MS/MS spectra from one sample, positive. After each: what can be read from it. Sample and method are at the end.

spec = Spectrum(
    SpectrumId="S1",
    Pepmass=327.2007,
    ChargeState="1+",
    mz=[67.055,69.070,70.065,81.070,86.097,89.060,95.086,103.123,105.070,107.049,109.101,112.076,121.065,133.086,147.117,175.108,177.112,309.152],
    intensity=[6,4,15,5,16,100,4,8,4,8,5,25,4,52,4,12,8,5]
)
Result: Low-mass fragments fit 112.076 C6H10NO+, 107.049 C7H7O+, 103.123 C5H15N2+, 89.060 C4H9O2+, 86.097 C5H12N+, 81.070 C6H9+, 70.065 C4H8N+, 67.055 C5H7+. No confident formula. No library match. Observed at 262 s.

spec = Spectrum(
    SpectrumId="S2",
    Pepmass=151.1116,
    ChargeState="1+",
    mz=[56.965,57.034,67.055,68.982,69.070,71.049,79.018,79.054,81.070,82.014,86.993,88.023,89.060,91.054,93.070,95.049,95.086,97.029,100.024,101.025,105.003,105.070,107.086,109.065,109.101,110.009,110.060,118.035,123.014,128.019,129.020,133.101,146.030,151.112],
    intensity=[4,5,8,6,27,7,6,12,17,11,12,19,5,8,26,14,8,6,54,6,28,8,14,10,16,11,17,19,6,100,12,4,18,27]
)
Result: Composition C10H15O+; not identified further. Much of the strong signal is not assigned to this ion. Observed at 262 s.

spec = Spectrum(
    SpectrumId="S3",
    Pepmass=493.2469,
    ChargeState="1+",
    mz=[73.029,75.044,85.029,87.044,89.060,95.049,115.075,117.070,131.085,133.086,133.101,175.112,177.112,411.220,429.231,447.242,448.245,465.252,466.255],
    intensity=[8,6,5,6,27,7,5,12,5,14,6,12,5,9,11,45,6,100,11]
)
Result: Precursor loses CO to 465.252, CH2O2 to 447.242, CH2O2 + H2O to 429.231. Low-mass fragments fit 117.070 C9H9+, 89.060 C4H9O2+, 87.044 C4H7O2+, 75.044 C3H7O2+, 73.029 C3H5O2+. Formula candidates: C24H37N4O5S+ 0.13. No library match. Observed at 263 s.

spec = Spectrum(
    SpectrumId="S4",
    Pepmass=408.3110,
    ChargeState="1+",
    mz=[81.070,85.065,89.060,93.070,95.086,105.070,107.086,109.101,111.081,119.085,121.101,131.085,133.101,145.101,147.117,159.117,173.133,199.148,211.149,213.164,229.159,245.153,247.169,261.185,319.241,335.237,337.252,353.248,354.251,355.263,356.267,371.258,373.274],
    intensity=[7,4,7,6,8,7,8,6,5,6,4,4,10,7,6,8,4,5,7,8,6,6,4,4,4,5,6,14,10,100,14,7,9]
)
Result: Tentatively 7alpha-hydroxy-3-oxo-5beta-cholan-24-oate, CC(CCC(=O)O)C1CCC2C3C(O)CC4CC(=O)CCC4(C)C3CCC12C or a related isomer (C24H38O4, [M+NH4]+). Likely class: Steroids and steroid derivatives. Confidence 0.66. Observed at 257 s.
Possible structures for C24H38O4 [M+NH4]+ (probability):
- 0.30 Apocholic acid, CC(CCC(=O)O)C1CCC2=C3CCC4CC(O)CCC4(C)C3CC(O)C21C
- 0.12 7alpha-hydroxy-3-oxo-5beta-cholan-24-oate, CC(CCC(=O)O)C1CCC2C3C(O)CC4CC(=O)CCC4(C)C3CCC12C
- 0.58 not listed
Peak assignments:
- m/z 373.274 C24H37O3+ (loss of H2O + NH3)
- m/z 355.263 C24H35O2+ (loss of 2 H2O + NH3)
- m/z 337.252 C24H33O+ (loss of H9NO3)
- m/z 319.241 C24H31+ (loss of H11NO4)
- m/z 261.185 C17H25O2+
- m/z 247.169 C16H23O2+
- m/z 213.164 C16H21+
- m/z 211.149 C16H19+
- m/z 199.148 C15H19+
- m/z 173.133 C13H17+
- m/z 159.117 C12H15+
- m/z 147.117 C11H15+
- m/z 145.101 C11H13+
- m/z 131.085 C10H11+
- m/z 119.085 C9H11+
- m/z 111.081 C7H11O+
- m/z 109.101 C8H13+
- m/z 107.086 C8H11+
- m/z 105.070 C8H9+
- m/z 95.086 C7H11+
- m/z 93.070 C7H9+
- m/z 85.065 C5H9O+
- m/z 81.070 C6H9+

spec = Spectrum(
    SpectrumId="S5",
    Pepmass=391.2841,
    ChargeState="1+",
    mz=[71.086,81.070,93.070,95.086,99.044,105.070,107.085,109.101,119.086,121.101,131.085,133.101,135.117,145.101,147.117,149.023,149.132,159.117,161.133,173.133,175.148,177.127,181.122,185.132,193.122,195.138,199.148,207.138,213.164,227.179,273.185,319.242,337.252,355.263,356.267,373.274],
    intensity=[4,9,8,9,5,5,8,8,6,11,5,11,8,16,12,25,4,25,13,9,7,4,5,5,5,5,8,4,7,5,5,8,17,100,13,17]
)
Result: [M+H-H2O]+ of C24H40O5; probably cholic acid, CC(CCC(=O)O)C1CCC2C3C(O)CC4CC(O)CCC4(C)C3CC(O)C12C or a near isomer. Likely class: Steroids and steroid derivatives. Confidence 0.82. Observed at 262 s.
Possible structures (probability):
- 0.27 cholic acid, CC(CCC(=O)O)C1CCC2C3C(O)CC4CC(O)CCC4(C)C3CC(O)C12C as [M+H-H2O]+
- 0.05 3beta-Hydroxy-11-oxo-5beta-cholan-24-oic Acid, CC(CCC(=O)O)C1CCC2C3CCC4CC(O)CCC4(C)C3C(=O)CC12C as [M+H]+
- 0.05 3alpha,12beta-Dihydroxy-5beta-chol-9(11)-en-24-oic Acid, CC(CCC(=O)O)C1CCC2C3CCC4CC(O)CCC4(C)C3=CC(O)C12C as [M+H]+
- 0.63 not listed
Peak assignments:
- m/z 373.274 C24H37O3+ (loss of H2O)
- m/z 355.263 C24H35O2+ (loss of 2 H2O)
- m/z 337.252 C24H33O+ (loss of 3 H2O)
- m/z 319.242 C24H31+ (loss of H8O4)
- m/z 273.185 C18H25O2+
- m/z 227.179 C17H23+
- m/z 213.164 C16H21+
- m/z 207.138 C13H19O2+
- m/z 199.148 C15H19+
- m/z 195.138 C12H19O2+
- m/z 193.122 C12H17O2+
- m/z 185.132 C14H17+
- m/z 181.122 C11H17O2+
- m/z 177.127 C12H17O+
- m/z 175.148 C13H19+
- m/z 173.133 C13H17+
- m/z 161.133 C12H17+
- m/z 159.117 C12H15+
- m/z 149.132 C11H17+
- m/z 149.023 C8H5O3+
- m/z 147.117 C11H15+
- m/z 145.101 C11H13+
- m/z 135.117 C10H15+
- m/z 131.085 C10H11+
- m/z 119.086 C9H11+
- m/z 109.101 C8H13+
- m/z 107.085 C8H11+
- m/z 105.070 C8H9+
- m/z 99.044 C5H7O2+
- m/z 95.086 C7H11+
- m/z 93.070 C7H9+
- m/z 81.070 C6H9+
- m/z 71.086 C5H11+

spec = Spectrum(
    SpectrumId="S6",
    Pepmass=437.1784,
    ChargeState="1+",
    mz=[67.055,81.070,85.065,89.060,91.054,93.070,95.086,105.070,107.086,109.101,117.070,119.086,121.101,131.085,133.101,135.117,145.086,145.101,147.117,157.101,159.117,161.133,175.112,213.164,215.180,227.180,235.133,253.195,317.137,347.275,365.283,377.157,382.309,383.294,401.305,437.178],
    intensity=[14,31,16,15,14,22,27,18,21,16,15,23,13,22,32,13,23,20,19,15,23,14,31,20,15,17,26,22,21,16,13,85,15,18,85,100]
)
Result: Ion C20H30NaO9+, likely [M+Na]+ of C20H30O9; structure open. Likely class: Carboxylic acids and derivatives. Confidence 0.99. Observed at 263 s.
Peak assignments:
- m/z 437.178 precursor
- m/z 377.157 C18H26NaO7+ (loss of C2H4O2)
- m/z 235.133 C14H19O3+
- m/z 227.180 C17H23+
- m/z 215.180 C16H23+
- m/z 213.164 C16H21+
- m/z 175.112 C12H15O+
- m/z 161.133 C12H17+
- m/z 159.117 C12H15+
- m/z 157.101 C12H13+
- m/z 147.117 C11H15+
- m/z 145.101 C11H13+
- m/z 145.086 C7H13O3+
- m/z 135.117 C10H15+
- m/z 131.085 C10H11+
- m/z 119.086 C9H11+
- m/z 117.070 C9H9+
- m/z 109.101 C8H13+
- m/z 107.086 C8H11+
- m/z 105.070 C8H9+
- m/z 95.086 C7H11+
- m/z 93.070 C7H9+
- m/z 91.054 C7H7+
- m/z 89.060 C4H9O2+
- m/z 85.065 C5H9O+
- m/z 81.070 C6H9+
- m/z 67.055 C5H7+

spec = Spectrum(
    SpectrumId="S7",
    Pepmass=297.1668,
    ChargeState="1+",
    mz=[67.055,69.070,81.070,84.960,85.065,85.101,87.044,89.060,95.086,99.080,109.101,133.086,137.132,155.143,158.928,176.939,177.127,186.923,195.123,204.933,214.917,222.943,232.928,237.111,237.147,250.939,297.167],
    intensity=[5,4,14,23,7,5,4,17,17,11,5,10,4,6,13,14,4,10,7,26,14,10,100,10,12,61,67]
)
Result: Reads as inorganic or metal-containing ion. Confidence 0.80. Observed at 262 s.

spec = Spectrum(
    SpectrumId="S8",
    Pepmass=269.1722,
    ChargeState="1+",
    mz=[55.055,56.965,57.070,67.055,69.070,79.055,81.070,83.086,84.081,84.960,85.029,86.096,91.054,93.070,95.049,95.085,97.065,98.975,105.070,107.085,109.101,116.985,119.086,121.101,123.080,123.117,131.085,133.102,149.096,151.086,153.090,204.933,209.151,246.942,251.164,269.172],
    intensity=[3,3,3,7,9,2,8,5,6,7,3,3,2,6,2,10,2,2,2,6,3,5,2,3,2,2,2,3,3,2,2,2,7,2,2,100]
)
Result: Precursor loses C2H4O2 to 209.151. Low-mass fragments fit 86.096 C5H12N+, 84.081 C5H10N+, 83.086 C6H11+, 69.070 C5H9+, 67.055 C5H7+, 57.070 C4H9+, 55.055 C4H7+. No confident formula. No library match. Observed at 259 s.

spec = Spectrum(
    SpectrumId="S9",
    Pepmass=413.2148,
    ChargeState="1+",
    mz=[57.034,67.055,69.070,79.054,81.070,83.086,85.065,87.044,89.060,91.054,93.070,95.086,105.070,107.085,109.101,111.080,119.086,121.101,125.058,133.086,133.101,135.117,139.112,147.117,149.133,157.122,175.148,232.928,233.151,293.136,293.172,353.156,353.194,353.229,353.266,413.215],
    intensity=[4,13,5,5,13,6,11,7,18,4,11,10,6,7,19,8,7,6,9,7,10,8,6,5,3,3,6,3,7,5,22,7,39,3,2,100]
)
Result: Precursor loses C2H4O2 to 353.194, C6H12O6 to 233.151. Low-mass fragments fit 157.122 C9H17O2+, 149.133 C11H17+, 147.117 C11H15+, 135.117 C10H15+, 119.086 C9H11+, 111.080 C7H11O+, 109.101 C8H13+, 107.085 C8H11+, 105.070 C8H9+, 95.086 C7H11+, 93.070 C7H9+, 91.054 C7H7+, 89.060 C4H9O2+, 87.044 C4H7O2+, 85.065 C5H9O+, 83.086 C6H11+, 81.070 C6H9+, 79.054 C6H7+, 69.070 C5H9+, 67.055 C5H7+, 57.034 C3H5O+. Formula candidates: C19H34NaO8+ 0.19. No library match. Observed at 259 s.

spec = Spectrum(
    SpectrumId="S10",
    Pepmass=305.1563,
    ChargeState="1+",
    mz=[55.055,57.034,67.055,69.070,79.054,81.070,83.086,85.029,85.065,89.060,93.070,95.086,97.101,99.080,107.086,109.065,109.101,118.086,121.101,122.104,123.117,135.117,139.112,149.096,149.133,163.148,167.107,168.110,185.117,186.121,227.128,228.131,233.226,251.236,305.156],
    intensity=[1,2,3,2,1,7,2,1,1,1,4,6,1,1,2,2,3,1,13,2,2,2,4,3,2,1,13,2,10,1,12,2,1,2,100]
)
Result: Tentatively Hexaethylene glycol, OCCOCCOCCOCCOCCOCCO (C12H26O7, [M+Na]+). This ion alone may not settle the call. Confidence 0.67. Observed at 256 s.
Peak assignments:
- m/z 305.156 precursor
- m/z 227.128 C12H19O4+ (loss of H7NaO3)
- m/z 185.117 C10H17O3+
- m/z 167.107 C10H15O2+
- m/z 163.148 C12H19+
- m/z 149.133 C11H17+
- m/z 149.096 C10H13O+
- m/z 139.112 C9H15O+
- m/z 135.117 C10H15+
- m/z 123.117 C9H15+
- m/z 109.101 C8H13+
- m/z 109.065 C7H9O+
- m/z 107.086 C8H11+
- m/z 99.080 C6H11O+
- m/z 97.101 C7H13+
- m/z 95.086 C7H11+
- m/z 93.070 C7H9+
- m/z 89.060 C4H9O2+
- m/z 85.065 C5H9O+
- m/z 85.029 C4H5O2+
- m/z 83.086 C6H11+
- m/z 81.070 C6H9+
- m/z 79.054 C6H7+
- m/z 69.070 C5H9+
- m/z 67.055 C5H7+
- m/z 57.034 C3H5O+
- m/z 55.055 C4H7+

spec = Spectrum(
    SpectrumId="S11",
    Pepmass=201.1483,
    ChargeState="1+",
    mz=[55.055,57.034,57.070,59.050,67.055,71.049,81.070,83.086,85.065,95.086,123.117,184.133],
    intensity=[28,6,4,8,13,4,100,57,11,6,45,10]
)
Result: Ion C11H21O3+, likely [M+H]+ of C11H20O3; structure open. Confidence 0.88. Observed at 258 s.
Peak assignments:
- m/z 123.117 C9H15+ (loss of C2H6O3)
- m/z 95.086 C7H11+
- m/z 85.065 C5H9O+
- m/z 83.086 C6H11+
- m/z 81.070 C6H9+
- m/z 71.049 C4H7O+
- m/z 67.055 C5H7+
- m/z 59.050 C3H7O+
- m/z 57.070 C4H9+
- m/z 57.034 C3H5O+
- m/z 55.055 C4H7+

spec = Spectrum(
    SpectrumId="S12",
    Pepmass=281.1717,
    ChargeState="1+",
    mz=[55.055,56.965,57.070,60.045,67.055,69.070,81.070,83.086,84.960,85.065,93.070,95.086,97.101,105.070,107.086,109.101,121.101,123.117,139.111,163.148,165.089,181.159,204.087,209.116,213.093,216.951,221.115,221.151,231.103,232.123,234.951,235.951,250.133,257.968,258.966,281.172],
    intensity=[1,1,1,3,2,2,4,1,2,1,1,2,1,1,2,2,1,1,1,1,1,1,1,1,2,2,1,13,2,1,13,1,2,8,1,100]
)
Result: Ion C14H26NaO4+, likely [M+Na]+ of C14H26O4; structure open. Observed at 256 s.

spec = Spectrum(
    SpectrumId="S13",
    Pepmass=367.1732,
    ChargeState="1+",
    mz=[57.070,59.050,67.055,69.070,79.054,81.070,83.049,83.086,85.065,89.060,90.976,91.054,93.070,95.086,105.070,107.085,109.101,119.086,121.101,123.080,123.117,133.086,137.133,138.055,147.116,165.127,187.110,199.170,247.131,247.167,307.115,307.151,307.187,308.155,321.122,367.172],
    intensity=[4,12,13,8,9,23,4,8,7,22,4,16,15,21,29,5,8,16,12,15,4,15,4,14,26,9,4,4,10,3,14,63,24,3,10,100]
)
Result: Ion C17H28NaO7+, likely [M+Na]+ of C17H28O7; structure open. Confidence 0.89. Observed at 260 s.
Peak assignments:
- m/z 367.172 precursor
- m/z 307.151 C15H24NaO5+ (loss of C2H4O2)
- m/z 307.115 C14H20NaO6+ (loss of C3H8O)
- m/z 247.167 C14H24NaO2+
- m/z 247.131 C13H20NaO3+
- m/z 199.170 C12H23O2+
- m/z 187.110 C11H16NaO+
- m/z 165.127 C11H17O+
- m/z 147.116 C11H15+
- m/z 137.133 C10H17+
- m/z 123.117 C9H15+
- m/z 123.080 C8H11O+
- m/z 119.086 C9H11+
- m/z 109.101 C8H13+
- m/z 107.085 C8H11+
- m/z 105.070 C8H9+
- m/z 95.086 C7H11+
- m/z 93.070 C7H9+
- m/z 91.054 C7H7+
- m/z 89.060 C4H9O2+
- m/z 85.065 C5H9O+
- m/z 83.086 C6H11+
- m/z 83.049 C5H7O+
- m/z 81.070 C6H9+
- m/z 79.054 C6H7+
- m/z 69.070 C5H9+
- m/z 67.055 C5H7+
- m/z 59.050 C3H7O+
- m/z 57.070 C4H9+

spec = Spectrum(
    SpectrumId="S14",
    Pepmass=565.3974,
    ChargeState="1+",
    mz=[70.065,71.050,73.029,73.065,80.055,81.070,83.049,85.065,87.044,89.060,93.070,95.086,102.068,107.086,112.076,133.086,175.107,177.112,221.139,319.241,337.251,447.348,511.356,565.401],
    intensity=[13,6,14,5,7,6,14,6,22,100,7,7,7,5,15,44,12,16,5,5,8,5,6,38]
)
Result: [M+H]+ of C30H52N4O6; probably Arg-CA, CC(CCC(=O)NC(CCCNC(=N)N)C(=O)O)C1CCC2C3C(O)CC4CC(O)CCC4(C)C3CC(O)C12C or a near isomer. Likely class: Steroids and steroid derivatives. This scan alone may not settle the call. Confidence 0.77. Observed at 261 s.
Peak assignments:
- m/z 565.401 precursor
- m/z 112.076 C6H10NO+
- m/z 107.086 C8H11+
- m/z 95.086 C7H11+
- m/z 93.070 C7H9+
- m/z 87.044 C4H7O2+
- m/z 85.065 C5H9O+
- m/z 83.049 C5H7O+
- m/z 81.070 C6H9+
- m/z 73.065 C4H9O+
- m/z 73.029 C3H5O2+
- m/z 71.050 C4H7O+
- m/z 70.065 C4H8N+

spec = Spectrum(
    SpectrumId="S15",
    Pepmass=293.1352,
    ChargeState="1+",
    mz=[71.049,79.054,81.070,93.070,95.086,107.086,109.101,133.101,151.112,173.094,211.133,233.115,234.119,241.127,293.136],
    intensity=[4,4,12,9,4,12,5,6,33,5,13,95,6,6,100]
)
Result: Best ion formula, uncertain: C14H22NaO5+. Confidence 0.69. Observed at 259 s.
Peak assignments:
- m/z 293.136 precursor
- m/z 233.115 C12H18NaO3+ (loss of C2H4O2)
- m/z 211.133 C12H19O3+ (loss of C2H3NaO2)
- m/z 173.094 C10H14NaO+
- m/z 151.112 C10H15O+
- m/z 109.101 C8H13+
- m/z 107.086 C8H11+
- m/z 95.086 C7H11+
- m/z 93.070 C7H9+
- m/z 81.070 C6H9+
- m/z 79.054 C6H7+
- m/z 71.049 C4H7O+

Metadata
Source: Homo sapiens
Mass spectrometer: Q Exactive
Study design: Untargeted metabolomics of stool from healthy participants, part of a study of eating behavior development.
Extract: ethanol-water (9:1)
Material: stool
Clinical group: healthy
Method: C18 RP-UHPLC, Q Exactive, positive mode
Project: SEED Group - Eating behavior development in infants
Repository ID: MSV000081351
